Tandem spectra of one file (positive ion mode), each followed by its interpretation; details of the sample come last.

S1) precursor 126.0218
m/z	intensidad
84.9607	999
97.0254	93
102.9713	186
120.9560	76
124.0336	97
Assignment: Tentative composition C2H8NO3S+. This spectrum alone may not be enough to confirm it. Much of the strong signal is not assigned to this ion. RT = 121 s

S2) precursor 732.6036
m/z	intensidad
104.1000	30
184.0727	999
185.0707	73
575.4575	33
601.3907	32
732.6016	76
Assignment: Ion C40H83N3O6P+, likely [M+NH4]+ of C40H79N2O6P; structure open. Estimated probability 0.89. RT = 414 s.
Fragment ions: 185.0707 = C11H9N2O+; 732.6016 = precursor

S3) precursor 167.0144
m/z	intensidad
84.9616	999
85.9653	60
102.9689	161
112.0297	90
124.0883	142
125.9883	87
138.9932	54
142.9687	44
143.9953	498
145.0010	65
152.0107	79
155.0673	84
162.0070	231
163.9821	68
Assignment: Probably not a sample metabolite as such: manganese adduct ion, MnC6H10NO+. Estimated probability 0.63. RT = 280 s

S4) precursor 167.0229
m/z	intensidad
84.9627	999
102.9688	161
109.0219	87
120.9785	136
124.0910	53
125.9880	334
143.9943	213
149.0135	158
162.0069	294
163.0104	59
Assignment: Likely inorganic or metal-containing ion. Estimated probability 0.80. RT = 140 s

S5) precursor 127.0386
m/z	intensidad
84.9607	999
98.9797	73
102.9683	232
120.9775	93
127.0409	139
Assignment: Likely inorganic or metal-containing ion. Estimated probability 0.80. RT = 287 s

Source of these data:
Acquired on: impact
Method: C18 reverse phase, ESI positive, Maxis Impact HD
Run type: blank
Dataset: Malawi Legume Study
